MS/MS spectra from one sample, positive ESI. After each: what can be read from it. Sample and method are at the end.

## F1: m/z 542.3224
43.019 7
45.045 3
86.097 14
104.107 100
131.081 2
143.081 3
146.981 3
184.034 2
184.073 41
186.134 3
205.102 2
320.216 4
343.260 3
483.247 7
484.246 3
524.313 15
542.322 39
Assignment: Likely the lipid LPC 20:5 (C28H48NO7P, [M+H]+).
Annotated peaks: m/z 86.097 C5H12N+ | m/z 104.107 C5H14NO+ | m/z 184.073 C5H15NO4P+ | m/z 483.247 C25H40O7P+ (C3H9N lost) | m/z 524.313 C28H47NO6P+ (H2O lost) | m/z 542.322 precursor

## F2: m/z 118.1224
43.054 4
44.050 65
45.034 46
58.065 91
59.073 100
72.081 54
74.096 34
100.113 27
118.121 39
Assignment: [M+H]+ of C6H15NO, probably N,N-Diethylethanolamine, CCN(CC)CCO.
Annotated peaks: m/z 44.050 C2H6N+ (C4H10O lost) | m/z 45.034 C2H5O+ (C4H11N lost) | m/z 58.065 C3H8N+ (C3H8O lost) | m/z 72.081 C4H10N+ (C2H6O lost) | m/z 74.096 C4H12N+ (C2H4O lost) | m/z 100.113 C6H14N+ (H2O lost) | m/z 118.121 precursor
Ranked candidates for C6H15NO [M+H]+: N,N-Diethylethanolamine, CCN(CC)CCO: 0.80 | none of these: 0.20

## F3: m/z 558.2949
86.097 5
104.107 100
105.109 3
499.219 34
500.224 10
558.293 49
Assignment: Tentatively the lipid LPC 18:2 (C26H50NO7P, [M+K]+).
Annotated peaks: m/z 86.097 C5H12N+ | m/z 104.107 C5H14NO+ | m/z 499.219 C23H41KO7P+ (C3H9N lost) | m/z 558.293 precursor

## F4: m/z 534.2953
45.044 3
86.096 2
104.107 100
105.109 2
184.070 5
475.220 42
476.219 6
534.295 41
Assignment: Likely the lipid LPC 16:0 (C24H50NO7P, [M+K]+).
Annotated peaks: m/z 104.107 C5H14NO+ | m/z 475.220 C21H41KO7P+ (C3H9N lost) | m/z 476.219 C20H40KNO7P+ (C4H10 lost) | m/z 534.295 precursor

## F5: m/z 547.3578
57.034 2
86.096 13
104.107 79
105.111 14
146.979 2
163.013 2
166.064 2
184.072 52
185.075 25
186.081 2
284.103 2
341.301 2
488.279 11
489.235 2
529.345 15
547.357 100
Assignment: Losses from the precursor: H2O to 529.345. By mass alone: 104.107 C5H14NO+, 86.096 C5H12N+.

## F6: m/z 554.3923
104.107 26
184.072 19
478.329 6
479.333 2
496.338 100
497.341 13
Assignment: C26H57N3O7P+; most likely C26H53N2O7P as [M+NH4]+. No structure assigned.
Annotated peaks: m/z 104.107 C5H14NO+ | m/z 478.329 C24H49NO6P+ (C2H8N2O lost) | m/z 496.338 C24H51NO7P+ (C2H6N2 lost)

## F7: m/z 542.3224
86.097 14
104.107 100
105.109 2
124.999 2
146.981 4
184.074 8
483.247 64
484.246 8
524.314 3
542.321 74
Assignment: C26H50NNaO7P+; most likely C26H50NO7P as [M+Na]+. No structure assigned. Class: Glycerophospholipids.
Annotated peaks: m/z 86.097 C5H12N+ | m/z 104.107 C5H14NO+ | m/z 146.981 C2H5NaO4P+ | m/z 184.074 C12H10NO+ | m/z 483.247 C23H41NaO7P+ (C3H9N lost) | m/z 484.246 C22H40NNaO7P+ (C4H10 lost) | m/z 542.321 precursor

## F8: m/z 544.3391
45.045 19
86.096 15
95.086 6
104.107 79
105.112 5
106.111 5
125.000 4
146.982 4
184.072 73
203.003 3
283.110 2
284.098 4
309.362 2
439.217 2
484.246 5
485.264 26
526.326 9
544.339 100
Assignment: Tentatively the lipid LPC 20:4 (C28H50NO7P, [M+H]+).
Annotated peaks: m/z 86.096 C5H12N+ | m/z 95.086 C7H11+ | m/z 104.107 C5H14NO+ | m/z 125.000 C2H6O4P+ | m/z 184.072 C5H15NO4P+ | m/z 485.264 C25H42O7P+ (C3H9N lost) | m/z 526.326 C28H49NO6P+ (H2O lost) | m/z 544.339 precursor

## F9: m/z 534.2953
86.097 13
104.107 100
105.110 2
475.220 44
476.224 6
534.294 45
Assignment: Likely the lipid LPC 16:0 (C24H50NO7P, [M+K]+).
Annotated peaks: m/z 86.097 C5H12N+ | m/z 104.107 C5H14NO+ | m/z 475.220 C21H41KO7P+ (C3H9N lost) | m/z 534.294 precursor

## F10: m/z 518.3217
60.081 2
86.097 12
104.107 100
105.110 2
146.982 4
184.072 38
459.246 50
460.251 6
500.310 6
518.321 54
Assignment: Likely the lipid LPC 16:0 (C24H50NO7P, [M+Na]+).
Annotated peaks: m/z 86.097 C5H12N+ | m/z 104.107 C5H14NO+ | m/z 146.982 C2H5NaO4P+ | m/z 459.246 C21H41NaO7P+ (C3H9N lost) | m/z 500.310 C24H48NNaO6P+ (H2O lost) | m/z 518.321 precursor

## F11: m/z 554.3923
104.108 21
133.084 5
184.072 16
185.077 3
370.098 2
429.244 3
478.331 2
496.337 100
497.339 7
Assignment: Tentative composition C26H57N3O7P+. This scan alone may not settle the call.
Annotated peaks: m/z 496.337 C24H51NO7P+ (C2H6N2 lost)

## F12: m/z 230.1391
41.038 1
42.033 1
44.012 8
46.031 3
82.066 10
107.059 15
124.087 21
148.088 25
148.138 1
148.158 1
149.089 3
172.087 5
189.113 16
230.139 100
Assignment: Tentative composition C12H16N5+. The call may need more than this one scan.

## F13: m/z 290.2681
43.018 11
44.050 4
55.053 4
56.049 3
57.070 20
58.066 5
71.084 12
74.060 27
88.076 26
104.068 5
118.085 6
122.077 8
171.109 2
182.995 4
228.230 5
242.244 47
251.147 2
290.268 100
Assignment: Tentative composition C16H36NO3+. The call may need more than this one scan.
Annotated peaks: m/z 43.018 C2H3O+ | m/z 44.050 C2H6N+ | m/z 56.049 C3H6N+ | m/z 57.070 C4H9+ | m/z 58.066 C3H8N+ | m/z 74.060 C3H8NO+ | m/z 88.076 C4H10NO+ | m/z 290.268 precursor
Ranked candidates for C16H35NO3 [M+H]+: 2-[decyl-[2-(2-hydroxyethoxy)ethyl]amino]ethanol, CCCCCCCCCCN(CCO)CCOCCO: 0.40 | none of these: 0.60

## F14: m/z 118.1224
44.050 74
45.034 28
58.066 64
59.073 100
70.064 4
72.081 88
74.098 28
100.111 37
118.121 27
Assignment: [M+H]+ of C6H15NO, probably N,N-Diethylethanolamine, CCN(CC)CCO.
Annotated peaks: m/z 44.050 C2H6N+ (C4H10O lost) | m/z 45.034 C2H5O+ (C4H11N lost) | m/z 58.066 C3H8N+ (C3H8O lost) | m/z 70.064 C4H8N+ (C2H8O lost) | m/z 72.081 C4H10N+ (C2H6O lost) | m/z 100.111 C6H14N+ (H2O lost) | m/z 118.121 precursor
Ranked candidates for C6H15NO [M+H]+: N,N-Diethylethanolamine, CCN(CC)CCO: 0.80 | none of these: 0.20

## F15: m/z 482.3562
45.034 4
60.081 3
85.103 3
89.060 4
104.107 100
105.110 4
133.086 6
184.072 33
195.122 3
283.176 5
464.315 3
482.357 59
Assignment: Tentatively the lipid LPC O-16:0 (C24H52NO6P, [M+H]+).
Annotated peaks: m/z 104.107 C5H14NO+ | m/z 184.072 C5H15NO4P+ | m/z 482.357 precursor

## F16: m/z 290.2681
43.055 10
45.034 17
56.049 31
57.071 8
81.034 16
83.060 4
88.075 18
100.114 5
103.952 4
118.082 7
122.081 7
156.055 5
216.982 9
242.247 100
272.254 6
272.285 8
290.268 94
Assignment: [M+H]+ of C16H35NO3; a weak lead is N,N-bis(2-hydroxyethyl)dodecan-1-amine oxide, CCCCCCCCCCCC[N+]([O-])(CCO)CCO or something close to it.
Annotated peaks: m/z 43.055 C3H7+ | m/z 45.034 C2H5O+ | m/z 56.049 C3H6N+ | m/z 57.071 C4H9+ | m/z 81.034 C5H5O+ | m/z 88.075 C4H10NO+ | m/z 122.081 C4H12NO3+ (C12H24 lost) | m/z 242.247 C15H32NO+ (CH4O2 lost) | m/z 290.268 precursor
Ranked candidates for C16H35NO3 [M+H]+: N,N-bis(2-hydroxyethyl)dodecan-1-amine oxide, CCCCCCCCCCCC[N+]([O-])(CCO)CCO: 0.57 | none of these: 0.43

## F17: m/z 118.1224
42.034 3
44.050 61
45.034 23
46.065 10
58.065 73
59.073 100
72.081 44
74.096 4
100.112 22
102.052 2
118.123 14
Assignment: [M+H]+ of C6H15NO, probably N,N-Diethylethanolamine, CCN(CC)CCO. Class: Organonitrogen compounds.
Annotated peaks: m/z 44.050 C2H6N+ (C4H10O lost) | m/z 45.034 C2H5O+ (C4H11N lost) | m/z 46.065 C2H8N+ (C4H8O lost) | m/z 58.065 C3H8N+ (C3H8O lost) | m/z 72.081 C4H10N+ (C2H6O lost) | m/z 74.096 C4H12N+ (C2H4O lost) | m/z 100.112 C6H14N+ (H2O lost) | m/z 118.123 precursor
Ranked candidates for C6H15NO [M+H]+: N,N-Diethylethanolamine, CCN(CC)CCO: 0.80 | none of these: 0.20

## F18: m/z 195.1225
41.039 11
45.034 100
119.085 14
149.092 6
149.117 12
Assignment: C8H19O5+; most likely C8H18O5 as [M+H]+. No structure assigned.
Annotated peaks: m/z 41.039 C3H5+ (C5H14O5 lost) | m/z 45.034 C2H5O+ (C6H14O4 lost) | m/z 149.117 C7H17O3+ (CH2O2 lost)

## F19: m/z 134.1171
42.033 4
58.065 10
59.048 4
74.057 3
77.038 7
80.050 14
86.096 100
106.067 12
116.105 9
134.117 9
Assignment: Tentative composition C6H16NO2+. The call may need more than this one scan.
Annotated peaks: m/z 42.033 C2H4N+ (C4H12O2 lost) | m/z 58.065 C3H8N+ (C3H8O2 lost) | m/z 86.096 C5H12N+ (CH4O2 lost) | m/z 134.117 precursor

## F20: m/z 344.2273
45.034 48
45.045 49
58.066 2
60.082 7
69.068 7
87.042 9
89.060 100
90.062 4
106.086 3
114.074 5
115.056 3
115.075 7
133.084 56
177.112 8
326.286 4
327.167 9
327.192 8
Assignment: By mass alone: 89.060 C4H9O2+, 60.082 C3H10N+, 45.034 C2H5O+.

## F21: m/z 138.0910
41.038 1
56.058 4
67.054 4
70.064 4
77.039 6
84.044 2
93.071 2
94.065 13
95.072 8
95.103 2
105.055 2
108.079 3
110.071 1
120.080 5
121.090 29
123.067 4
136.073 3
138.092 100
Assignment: Ion formula C8H12NO+; adduct and structure open. This scan alone may not settle the call.

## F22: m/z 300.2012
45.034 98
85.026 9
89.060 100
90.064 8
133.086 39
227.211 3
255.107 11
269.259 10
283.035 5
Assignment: [M+NH4]+ of C12H26O7, probably Hexaethylene glycol, OCCOCCOCCOCCOCCOCCO.
Annotated peaks: m/z 45.034 C2H5O+ | m/z 89.060 C4H9O2+ (piece *CCOCCO) | m/z 133.086 C6H13O3+ (piece *CCOCCOCCO)
Ranked candidates for C12H26O7 [M+NH4]+: Hexaethylene glycol, OCCOCCOCCOCCOCCOCCO: 0.90 | none of these: 0.10

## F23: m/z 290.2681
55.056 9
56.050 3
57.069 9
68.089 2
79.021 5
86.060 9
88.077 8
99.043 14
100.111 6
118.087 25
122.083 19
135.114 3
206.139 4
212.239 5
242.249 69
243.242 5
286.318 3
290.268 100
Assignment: Tentative composition C16H36NO3+. The call may need more than this one scan.
Annotated peaks: m/z 56.050 C3H6N+ | m/z 86.060 C4H8NO+ | m/z 118.087 C5H12NO2+ (C11H24O lost) | m/z 242.249 C15H32NO+ (CH4O2 lost) | m/z 290.268 precursor
Ranked candidates for C16H35NO3 [M+H]+: N,N-bis(2-hydroxyethyl)dodecan-1-amine oxide, CCCCCCCCCCCC[N+]([O-])(CCO)CCO: 0.29 | none of these: 0.71

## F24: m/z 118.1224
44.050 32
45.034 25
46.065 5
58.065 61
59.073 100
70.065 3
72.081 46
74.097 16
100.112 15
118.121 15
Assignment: [M+H]+ of C6H15NO, probably N,N-Diethylethanolamine, CCN(CC)CCO.
Annotated peaks: m/z 44.050 C2H6N+ (C4H10O lost) | m/z 45.034 C2H5O+ (C4H11N lost) | m/z 46.065 C2H8N+ (C4H8O lost) | m/z 58.065 C3H8N+ (C3H8O lost) | m/z 72.081 C4H10N+ (C2H6O lost) | m/z 74.097 C4H12N+ (C2H4O lost) | m/z 100.112 C6H14N+ (H2O lost)
Ranked candidates for C6H15NO [M+H]+: N,N-Diethylethanolamine, CCN(CC)CCO: 0.80 | none of these: 0.20

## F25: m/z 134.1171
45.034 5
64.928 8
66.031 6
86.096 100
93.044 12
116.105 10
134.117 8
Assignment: Tentative composition C6H16NO2+. The call may need more than this one scan.
Annotated peaks: m/z 45.034 C2H5O+ (C4H11NO lost) | m/z 86.096 C5H12N+ (CH4O2 lost) | m/z 134.117 precursor

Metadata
Organism: Homo sapiens
Acquired on: 6545 Q-TOF LC/MS
Data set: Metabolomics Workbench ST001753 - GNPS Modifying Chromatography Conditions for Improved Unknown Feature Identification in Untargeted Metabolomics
Tags: GNPS
